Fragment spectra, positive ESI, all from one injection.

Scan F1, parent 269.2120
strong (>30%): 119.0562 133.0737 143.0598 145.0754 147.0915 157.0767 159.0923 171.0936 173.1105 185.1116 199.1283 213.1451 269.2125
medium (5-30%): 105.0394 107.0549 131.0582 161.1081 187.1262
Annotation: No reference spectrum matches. No formula scored well. RT 5.3 min.

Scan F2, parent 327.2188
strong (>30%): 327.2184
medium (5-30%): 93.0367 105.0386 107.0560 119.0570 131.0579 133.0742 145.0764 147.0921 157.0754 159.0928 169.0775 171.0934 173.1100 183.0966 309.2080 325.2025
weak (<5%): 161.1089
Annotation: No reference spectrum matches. No formula scored well. Mass differences fit H2O to 309.2080. RT 5.3 min.

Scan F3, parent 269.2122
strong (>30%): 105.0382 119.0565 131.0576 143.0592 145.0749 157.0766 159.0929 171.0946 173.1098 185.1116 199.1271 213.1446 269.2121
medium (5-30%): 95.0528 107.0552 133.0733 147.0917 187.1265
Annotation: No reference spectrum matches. No formula scored well. RT 5.3 min.

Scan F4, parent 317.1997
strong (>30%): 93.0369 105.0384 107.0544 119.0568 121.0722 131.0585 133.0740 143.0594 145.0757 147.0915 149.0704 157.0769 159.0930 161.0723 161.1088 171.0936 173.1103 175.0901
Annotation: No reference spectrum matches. No formula scored well. RT 5.3 min.

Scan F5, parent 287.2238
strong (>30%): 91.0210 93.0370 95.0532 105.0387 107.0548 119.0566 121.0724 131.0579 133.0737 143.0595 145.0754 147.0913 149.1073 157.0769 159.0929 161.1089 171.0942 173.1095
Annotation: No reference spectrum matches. No formula scored well. Small ions: 149.1073 C9H13N2+. RT 5.4 min.

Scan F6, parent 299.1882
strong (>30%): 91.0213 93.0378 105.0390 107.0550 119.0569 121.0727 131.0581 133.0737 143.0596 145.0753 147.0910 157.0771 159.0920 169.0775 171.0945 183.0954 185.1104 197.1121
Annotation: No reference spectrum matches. No formula scored well. RT 5.4 min.

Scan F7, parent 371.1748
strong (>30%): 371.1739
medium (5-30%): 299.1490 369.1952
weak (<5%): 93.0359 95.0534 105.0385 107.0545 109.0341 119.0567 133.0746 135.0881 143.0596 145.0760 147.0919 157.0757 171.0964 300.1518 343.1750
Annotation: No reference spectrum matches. No formula scored well. RT 5.5 min.

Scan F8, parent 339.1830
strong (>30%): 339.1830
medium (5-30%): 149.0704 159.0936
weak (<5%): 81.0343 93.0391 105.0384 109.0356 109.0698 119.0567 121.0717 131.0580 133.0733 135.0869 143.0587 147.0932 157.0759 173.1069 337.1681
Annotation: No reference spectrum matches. No formula scored well. RT 5.5 min.

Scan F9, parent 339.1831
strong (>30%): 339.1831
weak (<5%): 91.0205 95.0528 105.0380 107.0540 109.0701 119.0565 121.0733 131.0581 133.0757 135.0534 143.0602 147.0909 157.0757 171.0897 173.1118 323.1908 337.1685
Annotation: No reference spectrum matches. No formula scored well. Small ions: 143.0602 C9H7N2+. RT 5.5 min.

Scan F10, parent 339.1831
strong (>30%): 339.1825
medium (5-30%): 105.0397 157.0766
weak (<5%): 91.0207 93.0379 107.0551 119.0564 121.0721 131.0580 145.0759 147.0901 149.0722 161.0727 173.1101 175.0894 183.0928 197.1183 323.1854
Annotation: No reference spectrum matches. No formula scored well. RT 5.5 min.

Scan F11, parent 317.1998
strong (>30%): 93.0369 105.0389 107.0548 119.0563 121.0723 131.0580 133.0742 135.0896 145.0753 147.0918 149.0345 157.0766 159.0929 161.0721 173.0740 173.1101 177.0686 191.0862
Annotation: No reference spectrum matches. No formula scored well. RT 5.5 min.

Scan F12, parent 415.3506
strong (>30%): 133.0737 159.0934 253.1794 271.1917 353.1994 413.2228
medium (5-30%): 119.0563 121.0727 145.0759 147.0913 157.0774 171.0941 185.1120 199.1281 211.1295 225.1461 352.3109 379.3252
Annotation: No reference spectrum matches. No formula scored well. RT 5.5 min.

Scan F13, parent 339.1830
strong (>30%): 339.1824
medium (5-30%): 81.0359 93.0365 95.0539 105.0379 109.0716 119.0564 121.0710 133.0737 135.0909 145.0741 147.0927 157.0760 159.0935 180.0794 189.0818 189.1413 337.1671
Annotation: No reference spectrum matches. No formula scored well. RT 5.5 min.

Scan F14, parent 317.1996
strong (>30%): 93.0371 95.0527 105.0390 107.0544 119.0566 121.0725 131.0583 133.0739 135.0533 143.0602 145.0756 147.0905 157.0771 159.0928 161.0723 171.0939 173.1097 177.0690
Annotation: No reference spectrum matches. No formula scored well. Small ions: 143.0602 C9H7N2+. RT 5.5 min.

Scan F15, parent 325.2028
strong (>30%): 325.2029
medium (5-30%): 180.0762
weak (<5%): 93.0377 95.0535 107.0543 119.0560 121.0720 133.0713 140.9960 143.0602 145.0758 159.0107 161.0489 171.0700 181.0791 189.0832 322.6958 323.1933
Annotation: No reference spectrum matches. No formula scored well. Small ions: 143.0602 C9H7N2+. RT 5.6 min.

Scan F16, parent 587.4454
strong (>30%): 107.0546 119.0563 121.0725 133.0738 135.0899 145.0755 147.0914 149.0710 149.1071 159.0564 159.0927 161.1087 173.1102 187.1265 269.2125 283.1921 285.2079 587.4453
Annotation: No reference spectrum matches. No formula scored well. Small ions: 149.1071 C9H13N2+. RT 5.6 min.

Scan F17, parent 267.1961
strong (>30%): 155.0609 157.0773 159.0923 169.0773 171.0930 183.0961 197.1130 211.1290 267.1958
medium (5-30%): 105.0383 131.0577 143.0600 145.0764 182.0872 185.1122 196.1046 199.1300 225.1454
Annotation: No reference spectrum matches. No formula scored well. RT 5.7 min.

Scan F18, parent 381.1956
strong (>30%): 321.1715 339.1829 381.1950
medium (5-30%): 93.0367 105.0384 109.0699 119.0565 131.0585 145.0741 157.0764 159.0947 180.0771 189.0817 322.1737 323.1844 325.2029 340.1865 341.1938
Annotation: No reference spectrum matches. No formula scored well. RT 5.7 min.

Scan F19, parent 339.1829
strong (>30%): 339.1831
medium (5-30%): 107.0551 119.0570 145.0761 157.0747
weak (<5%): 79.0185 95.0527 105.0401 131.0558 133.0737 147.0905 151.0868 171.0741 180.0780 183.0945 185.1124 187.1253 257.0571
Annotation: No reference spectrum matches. No formula scored well. Small ions: 151.0868 C8H11N2O+. RT 5.7 min.

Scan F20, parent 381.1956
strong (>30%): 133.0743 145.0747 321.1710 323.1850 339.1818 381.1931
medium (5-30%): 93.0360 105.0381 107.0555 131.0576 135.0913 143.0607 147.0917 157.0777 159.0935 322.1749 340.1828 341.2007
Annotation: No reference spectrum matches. No formula scored well. Small ions: 143.0607 C9H7N2+, 135.0913 C8H11N2+. RT 5.7 min.

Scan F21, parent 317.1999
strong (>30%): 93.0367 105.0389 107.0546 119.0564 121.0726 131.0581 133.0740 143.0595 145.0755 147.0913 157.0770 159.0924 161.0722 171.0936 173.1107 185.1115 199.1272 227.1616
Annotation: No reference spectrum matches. No formula scored well. RT 5.8 min.

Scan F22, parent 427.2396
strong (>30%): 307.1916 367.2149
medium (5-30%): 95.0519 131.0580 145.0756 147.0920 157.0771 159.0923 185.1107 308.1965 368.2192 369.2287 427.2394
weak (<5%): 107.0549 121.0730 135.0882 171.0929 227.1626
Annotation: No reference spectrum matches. No formula scored well. RT 5.8 min.

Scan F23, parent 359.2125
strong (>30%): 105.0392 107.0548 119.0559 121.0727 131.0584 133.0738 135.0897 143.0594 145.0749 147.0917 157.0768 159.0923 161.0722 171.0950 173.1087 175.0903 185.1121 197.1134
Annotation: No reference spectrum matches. No formula scored well. RT 5.8 min.

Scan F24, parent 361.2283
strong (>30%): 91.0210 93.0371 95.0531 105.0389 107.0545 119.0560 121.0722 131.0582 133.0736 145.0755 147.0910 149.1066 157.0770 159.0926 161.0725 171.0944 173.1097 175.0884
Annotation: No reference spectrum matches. No formula scored well. RT 5.8 min.

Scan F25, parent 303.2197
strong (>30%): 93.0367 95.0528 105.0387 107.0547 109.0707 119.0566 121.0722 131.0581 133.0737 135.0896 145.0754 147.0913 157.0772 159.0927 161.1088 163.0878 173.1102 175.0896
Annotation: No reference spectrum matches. No formula scored well. RT 5.8 min.

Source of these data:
Species: Sarcophyton glaucum
Instrument: maXis
Method: C18 reverse phase, ESI positive, maXis
Setting: marine, 5-30 m depth
Material: soft coral, dried
Extract: dichloromethane-methanol (1:1)
Dataset: Indonesian Marine Soft Coral in Sabang Island 2020
Tags: Diterpenoid, Cembrane, Sabang Island
